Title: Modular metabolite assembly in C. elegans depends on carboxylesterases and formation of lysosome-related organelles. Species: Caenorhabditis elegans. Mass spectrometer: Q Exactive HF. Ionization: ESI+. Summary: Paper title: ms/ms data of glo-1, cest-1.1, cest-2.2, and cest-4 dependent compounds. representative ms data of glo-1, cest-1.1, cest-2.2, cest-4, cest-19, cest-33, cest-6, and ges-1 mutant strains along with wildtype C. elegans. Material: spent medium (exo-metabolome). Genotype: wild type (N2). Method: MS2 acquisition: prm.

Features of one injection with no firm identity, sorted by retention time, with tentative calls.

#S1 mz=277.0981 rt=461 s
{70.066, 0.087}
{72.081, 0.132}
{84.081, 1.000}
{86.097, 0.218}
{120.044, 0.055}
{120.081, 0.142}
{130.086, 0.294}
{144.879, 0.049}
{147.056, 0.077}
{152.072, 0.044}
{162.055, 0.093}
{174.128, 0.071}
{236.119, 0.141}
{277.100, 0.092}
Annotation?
Small ions: 130.086 C6H12NO2+, 120.081 C8H10N+, 86.097 C5H12N+, 84.081 C5H10N+, 72.081 C4H10N+, 70.066 C4H8N+. Ranked ion formulas (unconfirmed): C17H13N2O2+ (78% of fragment height).

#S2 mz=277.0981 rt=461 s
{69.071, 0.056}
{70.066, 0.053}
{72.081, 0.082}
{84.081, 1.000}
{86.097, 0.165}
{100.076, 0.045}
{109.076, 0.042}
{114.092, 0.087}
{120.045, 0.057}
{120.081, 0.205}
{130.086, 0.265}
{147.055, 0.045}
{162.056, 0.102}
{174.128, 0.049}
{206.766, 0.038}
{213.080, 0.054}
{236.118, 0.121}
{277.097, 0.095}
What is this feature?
Small ions: 130.086 C6H12NO2+, 120.081 C8H10N+, 114.092 C6H12NO+, 86.097 C5H12N+, 84.081 C5H10N+, 72.081 C4H10N+, 70.066 C4H8N+, 69.071 C5H9+. Ranked ion formulas (unconfirmed): C17H13N2O2+ (81% of fragment height).

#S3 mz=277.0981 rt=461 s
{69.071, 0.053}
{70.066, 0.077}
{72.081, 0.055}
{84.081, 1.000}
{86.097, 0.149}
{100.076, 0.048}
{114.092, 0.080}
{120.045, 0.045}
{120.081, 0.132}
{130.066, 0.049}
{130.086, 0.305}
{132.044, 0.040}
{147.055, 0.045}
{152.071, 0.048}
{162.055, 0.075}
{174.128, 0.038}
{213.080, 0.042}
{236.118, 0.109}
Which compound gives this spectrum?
Small ions: 130.086 C6H12NO2+, 120.081 C8H10N+, 114.092 C6H12NO+, 86.097 C5H12N+, 84.081 C5H10N+, 72.081 C4H10N+, 70.066 C4H8N+, 69.071 C5H9+. Ranked ion formulas (unconfirmed): C17H13N2O2+ (84% of fragment height).

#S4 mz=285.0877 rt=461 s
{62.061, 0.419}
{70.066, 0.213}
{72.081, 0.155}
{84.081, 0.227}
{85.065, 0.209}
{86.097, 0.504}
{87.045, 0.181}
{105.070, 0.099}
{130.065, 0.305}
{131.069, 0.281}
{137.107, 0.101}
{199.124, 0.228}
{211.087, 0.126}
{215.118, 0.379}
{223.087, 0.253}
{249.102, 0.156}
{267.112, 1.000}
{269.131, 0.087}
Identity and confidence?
Losses from the precursor: C2H2O3 to 211.087. Small ions: 130.065 C9H8N+, 105.070 C8H9+, 87.045 C4H7O2+, 85.065 C5H9O+, 84.081 C5H10N+, 72.081 C4H10N+, 70.066 C4H8N+, 62.061 C2H8NO+.

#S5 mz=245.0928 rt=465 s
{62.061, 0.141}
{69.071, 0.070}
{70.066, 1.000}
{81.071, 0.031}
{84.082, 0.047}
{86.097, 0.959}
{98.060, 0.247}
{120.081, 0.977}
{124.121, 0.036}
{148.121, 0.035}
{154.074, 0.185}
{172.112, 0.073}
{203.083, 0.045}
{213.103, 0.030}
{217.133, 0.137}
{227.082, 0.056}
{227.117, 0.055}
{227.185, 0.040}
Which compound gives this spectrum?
Likely formula C13H12N2O3 ([M+H]+, ion C13H13N2O3+).
Peak assignments: 227.082 = C13H11N2O2+ (loss of H2O); 203.083 = C11H11N2O2+ (loss of C2H2O); 154.074 = C7H10N2O2+•; 120.081 = C8H10N+; 98.060 = C5H8NO+; 70.066 = C4H8N+; 69.071 = C5H9+

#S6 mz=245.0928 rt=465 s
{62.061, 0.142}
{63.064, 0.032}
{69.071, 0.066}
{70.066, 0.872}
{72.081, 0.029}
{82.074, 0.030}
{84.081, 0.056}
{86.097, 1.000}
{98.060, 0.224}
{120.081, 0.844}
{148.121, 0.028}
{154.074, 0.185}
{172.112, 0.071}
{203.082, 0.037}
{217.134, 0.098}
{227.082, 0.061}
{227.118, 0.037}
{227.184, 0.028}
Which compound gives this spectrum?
Likely formula C13H12N2O3 ([M+H]+, ion C13H13N2O3+).
Peak assignments: 227.082 = C13H11N2O2+ (loss of H2O); 154.074 = C7H10N2O2+•; 120.081 = C8H10N+; 98.060 = C5H8NO+; 70.066 = C4H8N+; 69.071 = C5H9+

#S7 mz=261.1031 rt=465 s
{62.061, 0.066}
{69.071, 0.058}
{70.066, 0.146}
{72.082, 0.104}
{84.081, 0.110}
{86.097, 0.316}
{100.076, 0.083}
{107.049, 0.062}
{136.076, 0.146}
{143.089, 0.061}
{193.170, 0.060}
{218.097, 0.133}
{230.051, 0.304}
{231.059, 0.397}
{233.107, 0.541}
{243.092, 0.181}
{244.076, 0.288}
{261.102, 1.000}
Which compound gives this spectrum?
Losses from the precursor: HNCO to 218.097. Small ions: 136.076 C8H10NO+, 107.049 C7H7O+, 100.076 C5H10NO+, 86.097 C5H12N+, 84.081 C5H10N+, 72.082 C4H10N+, 70.066 C4H8N+, 69.071 C5H9+, 62.061 C2H8NO+.

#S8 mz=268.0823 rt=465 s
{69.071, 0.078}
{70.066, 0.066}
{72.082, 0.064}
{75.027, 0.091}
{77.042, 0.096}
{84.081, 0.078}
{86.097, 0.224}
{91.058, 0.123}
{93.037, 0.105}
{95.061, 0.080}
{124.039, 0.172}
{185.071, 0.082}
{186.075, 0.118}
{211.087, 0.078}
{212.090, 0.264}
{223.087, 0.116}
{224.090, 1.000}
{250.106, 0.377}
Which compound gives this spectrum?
Small ions: 124.039 C6H6NO2+, 95.061 C5H7N2+, 84.081 C5H10N+, 72.082 C4H10N+, 70.066 C4H8N+, 69.071 C5H9+.

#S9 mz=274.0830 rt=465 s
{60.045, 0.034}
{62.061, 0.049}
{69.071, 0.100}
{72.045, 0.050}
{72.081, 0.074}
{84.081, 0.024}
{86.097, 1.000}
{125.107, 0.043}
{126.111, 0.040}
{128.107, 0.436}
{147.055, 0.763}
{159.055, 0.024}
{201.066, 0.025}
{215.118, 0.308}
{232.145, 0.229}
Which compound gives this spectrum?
Small ions: 128.107 C7H14NO+, 86.097 C5H12N+, 72.081 C4H10N+, 69.071 C5H9+.

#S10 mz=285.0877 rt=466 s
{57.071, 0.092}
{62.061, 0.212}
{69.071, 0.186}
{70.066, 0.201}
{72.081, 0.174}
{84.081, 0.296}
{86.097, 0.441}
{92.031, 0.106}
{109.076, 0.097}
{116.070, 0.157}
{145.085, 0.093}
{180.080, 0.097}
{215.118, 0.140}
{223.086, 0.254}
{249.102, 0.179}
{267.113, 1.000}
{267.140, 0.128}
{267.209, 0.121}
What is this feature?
Small ions: 116.070 C5H10NO2+, 84.081 C5H10N+, 72.081 C4H10N+, 70.066 C4H8N+, 69.071 C5H9+, 62.061 C2H8NO+, 57.071 C4H9+.

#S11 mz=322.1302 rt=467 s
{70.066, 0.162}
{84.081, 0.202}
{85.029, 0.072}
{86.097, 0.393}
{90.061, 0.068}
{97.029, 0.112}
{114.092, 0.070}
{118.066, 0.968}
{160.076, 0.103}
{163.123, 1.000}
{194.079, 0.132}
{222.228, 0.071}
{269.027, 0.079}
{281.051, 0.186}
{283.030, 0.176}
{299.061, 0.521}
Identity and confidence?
Small ions: 163.123 C10H15N2+, 118.066 C8H8N+, 114.092 C6H12NO+, 97.029 C5H5O2+, 86.097 C5H12N+, 85.029 C4H5O2+, 84.081 C5H10N+, 70.066 C4H8N+.

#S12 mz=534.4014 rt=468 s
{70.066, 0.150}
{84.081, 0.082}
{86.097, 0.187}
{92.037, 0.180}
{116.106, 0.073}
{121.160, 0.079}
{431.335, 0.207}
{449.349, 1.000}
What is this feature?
Tentative composition C29H52N5O4+. This scan alone may not settle the call.
Peak assignments: 449.349 = C25H45N4O3+ (loss of C4H7NO); 116.106 = C6H14NO+; 92.037 = C5H4N2+•; 86.097 = C5H12N+; 84.081 = C5H10N+; 70.066 = C4H8N+

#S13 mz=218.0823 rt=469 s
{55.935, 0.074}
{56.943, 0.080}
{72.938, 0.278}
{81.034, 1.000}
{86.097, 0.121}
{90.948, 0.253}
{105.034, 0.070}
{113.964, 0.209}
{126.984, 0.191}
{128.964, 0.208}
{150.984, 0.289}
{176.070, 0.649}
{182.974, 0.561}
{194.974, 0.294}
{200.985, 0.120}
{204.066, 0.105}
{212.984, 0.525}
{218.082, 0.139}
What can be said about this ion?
Small ions: 81.034 C5H5O+.

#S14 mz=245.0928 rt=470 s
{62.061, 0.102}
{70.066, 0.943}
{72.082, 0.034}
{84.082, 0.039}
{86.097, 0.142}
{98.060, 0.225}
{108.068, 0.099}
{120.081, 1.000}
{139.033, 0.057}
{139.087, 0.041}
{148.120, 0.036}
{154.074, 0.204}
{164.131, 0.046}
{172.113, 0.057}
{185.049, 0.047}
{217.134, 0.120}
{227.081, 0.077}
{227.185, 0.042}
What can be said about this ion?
Tentative composition C13H13N2O3+.
Peak assignments: 154.074 = C7H10N2O2+•; 120.081 = C8H10N+; 98.060 = C5H8NO+; 70.066 = C4H8N+

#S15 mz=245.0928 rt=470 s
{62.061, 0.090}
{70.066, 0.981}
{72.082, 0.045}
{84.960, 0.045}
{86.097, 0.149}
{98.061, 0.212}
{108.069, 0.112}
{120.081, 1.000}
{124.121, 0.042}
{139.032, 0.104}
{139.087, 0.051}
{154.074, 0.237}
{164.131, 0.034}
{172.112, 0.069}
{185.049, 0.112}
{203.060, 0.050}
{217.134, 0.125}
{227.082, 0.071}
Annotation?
Likely formula C13H12N2O3 ([M+H]+, ion C13H13N2O3+).
Peak assignments: 227.082 = C13H11N2O2+ (loss of H2O); 154.074 = C7H10N2O2+•; 120.081 = C8H10N+; 108.069 = C6H8N2+•; 98.061 = C5H8NO+; 70.066 = C4H8N+

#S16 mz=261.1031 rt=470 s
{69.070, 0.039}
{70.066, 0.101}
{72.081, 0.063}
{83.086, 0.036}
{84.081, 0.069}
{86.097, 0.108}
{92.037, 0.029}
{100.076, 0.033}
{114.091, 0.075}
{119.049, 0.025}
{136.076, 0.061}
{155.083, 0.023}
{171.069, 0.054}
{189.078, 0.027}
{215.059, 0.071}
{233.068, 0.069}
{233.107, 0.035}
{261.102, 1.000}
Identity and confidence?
Small ions: 155.083 C7H11N2O2+, 100.076 C5H10NO+, 86.097 C5H12N+, 84.081 C5H10N+, 83.086 C6H11+, 72.081 C4H10N+, 70.066 C4H8N+, 69.070 C5H9+. Ranked ion formulas (unconfirmed): C17H13N2O+ (77% of fragment height).

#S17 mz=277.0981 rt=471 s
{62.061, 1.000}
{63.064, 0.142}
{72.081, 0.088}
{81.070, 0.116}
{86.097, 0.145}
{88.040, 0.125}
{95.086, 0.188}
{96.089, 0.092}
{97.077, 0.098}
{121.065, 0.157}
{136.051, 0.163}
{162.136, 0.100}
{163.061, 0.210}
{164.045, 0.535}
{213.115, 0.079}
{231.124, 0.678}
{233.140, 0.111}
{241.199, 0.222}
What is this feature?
Small ions: 121.065 C8H9O+, 97.077 C5H9N2+, 95.086 C7H11+, 88.040 C3H6NO2+, 86.097 C5H12N+, 81.070 C6H9+, 72.081 C4H10N+, 62.061 C2H8NO+.

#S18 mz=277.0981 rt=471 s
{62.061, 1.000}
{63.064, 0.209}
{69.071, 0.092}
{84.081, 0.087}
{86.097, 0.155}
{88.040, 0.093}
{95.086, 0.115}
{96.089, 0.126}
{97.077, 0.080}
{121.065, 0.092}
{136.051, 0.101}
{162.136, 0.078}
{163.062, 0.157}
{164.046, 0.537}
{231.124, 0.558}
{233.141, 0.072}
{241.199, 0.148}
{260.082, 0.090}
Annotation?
Small ions: 121.065 C8H9O+, 97.077 C5H9N2+, 95.086 C7H11+, 88.040 C3H6NO2+, 86.097 C5H12N+, 84.081 C5H10N+, 69.071 C5H9+, 62.061 C2H8NO+.

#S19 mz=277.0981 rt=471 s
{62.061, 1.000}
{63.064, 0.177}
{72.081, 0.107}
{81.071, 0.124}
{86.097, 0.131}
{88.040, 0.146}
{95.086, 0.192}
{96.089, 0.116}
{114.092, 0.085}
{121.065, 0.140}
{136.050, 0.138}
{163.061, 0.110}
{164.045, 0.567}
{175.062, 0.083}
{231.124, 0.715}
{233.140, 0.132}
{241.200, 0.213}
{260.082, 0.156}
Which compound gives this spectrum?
Small ions: 121.065 C8H9O+, 114.092 C6H12NO+, 95.086 C7H11+, 88.040 C3H6NO2+, 86.097 C5H12N+, 81.071 C6H9+, 72.081 C4H10N+, 62.061 C2H8NO+.

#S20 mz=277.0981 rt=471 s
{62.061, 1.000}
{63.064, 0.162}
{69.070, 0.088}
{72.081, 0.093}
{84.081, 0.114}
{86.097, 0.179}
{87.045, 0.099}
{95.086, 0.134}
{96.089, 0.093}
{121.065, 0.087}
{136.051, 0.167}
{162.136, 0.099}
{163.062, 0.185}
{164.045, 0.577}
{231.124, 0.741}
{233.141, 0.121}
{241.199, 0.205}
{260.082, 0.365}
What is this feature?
Small ions: 121.065 C8H9O+, 95.086 C7H11+, 87.045 C4H7O2+, 86.097 C5H12N+, 84.081 C5H10N+, 72.081 C4H10N+, 69.070 C5H9+, 62.061 C2H8NO+.

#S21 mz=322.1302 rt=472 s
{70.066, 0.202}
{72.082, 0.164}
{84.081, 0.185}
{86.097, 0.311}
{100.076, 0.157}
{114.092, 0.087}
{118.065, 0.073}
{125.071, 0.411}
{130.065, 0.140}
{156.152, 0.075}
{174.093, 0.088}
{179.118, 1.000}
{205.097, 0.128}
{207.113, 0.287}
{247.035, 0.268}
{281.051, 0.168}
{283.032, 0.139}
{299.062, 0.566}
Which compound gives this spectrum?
Small ions: 125.071 C6H9N2O+, 118.065 C8H8N+, 114.092 C6H12NO+, 100.076 C5H10NO+, 86.097 C5H12N+, 84.081 C5H10N+, 72.082 C4H10N+, 70.066 C4H8N+.

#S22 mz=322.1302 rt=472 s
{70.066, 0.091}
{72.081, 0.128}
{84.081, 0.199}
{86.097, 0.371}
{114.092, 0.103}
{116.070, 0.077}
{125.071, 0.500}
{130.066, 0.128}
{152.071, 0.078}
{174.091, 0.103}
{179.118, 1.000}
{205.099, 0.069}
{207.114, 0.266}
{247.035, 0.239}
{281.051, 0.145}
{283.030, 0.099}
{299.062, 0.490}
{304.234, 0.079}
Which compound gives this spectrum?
Small ions: 130.066 C9H8N+, 125.071 C6H9N2O+, 114.092 C6H12NO+, 86.097 C5H12N+, 84.081 C5H10N+, 72.081 C4H10N+, 70.066 C4H8N+.

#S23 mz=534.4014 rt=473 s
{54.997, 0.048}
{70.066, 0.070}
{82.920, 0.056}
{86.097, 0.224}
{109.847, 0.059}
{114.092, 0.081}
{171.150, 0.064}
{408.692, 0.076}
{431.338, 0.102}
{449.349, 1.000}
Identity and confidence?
Small ions: 171.150 C9H19N2O+, 114.092 C6H12NO+, 86.097 C5H12N+, 70.066 C4H8N+. Ranked ion formulas (unconfirmed): C28H56NO8+ (66% of fragment height).

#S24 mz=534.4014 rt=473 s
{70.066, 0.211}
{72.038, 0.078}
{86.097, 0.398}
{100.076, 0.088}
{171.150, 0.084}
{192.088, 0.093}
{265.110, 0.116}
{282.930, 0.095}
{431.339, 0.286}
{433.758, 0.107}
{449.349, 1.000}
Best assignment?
Small ions: 171.150 C9H19N2O+, 100.076 C5H10NO+, 86.097 C5H12N+, 70.066 C4H8N+. Ranked ion formulas (unconfirmed): C29H52N5O4+ (81% of fragment height).

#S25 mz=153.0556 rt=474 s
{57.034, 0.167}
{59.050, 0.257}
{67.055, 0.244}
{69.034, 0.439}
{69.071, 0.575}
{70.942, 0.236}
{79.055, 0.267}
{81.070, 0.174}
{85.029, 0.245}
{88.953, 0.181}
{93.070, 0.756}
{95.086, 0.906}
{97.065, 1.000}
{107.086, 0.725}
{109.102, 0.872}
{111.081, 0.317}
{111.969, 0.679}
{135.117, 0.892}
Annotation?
Losses from the precursor: C2H2O3 to 79.055, C3H2O3 to 67.055. Small ions: 97.065 C6H9O+, 93.070 C7H9+, 85.029 C4H5O2+, 81.070 C6H9+, 79.055 C6H7+, 69.034 C4H5O+, 67.055 C5H7+, 59.050 C3H7O+, 57.034 C3H5O+.
